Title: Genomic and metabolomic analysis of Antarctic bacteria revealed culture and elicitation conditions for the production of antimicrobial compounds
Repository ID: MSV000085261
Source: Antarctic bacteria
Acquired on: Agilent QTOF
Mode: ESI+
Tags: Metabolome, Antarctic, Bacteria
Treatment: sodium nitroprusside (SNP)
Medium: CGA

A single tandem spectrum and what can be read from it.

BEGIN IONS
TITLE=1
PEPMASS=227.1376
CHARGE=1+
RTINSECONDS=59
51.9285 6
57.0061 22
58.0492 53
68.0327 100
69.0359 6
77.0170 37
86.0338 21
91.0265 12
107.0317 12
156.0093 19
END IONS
Best ion formula, uncertain: C11H19N2O3+. This scan alone may not settle the call. Some main peaks are unassigned, so the spectrum may be mixed.
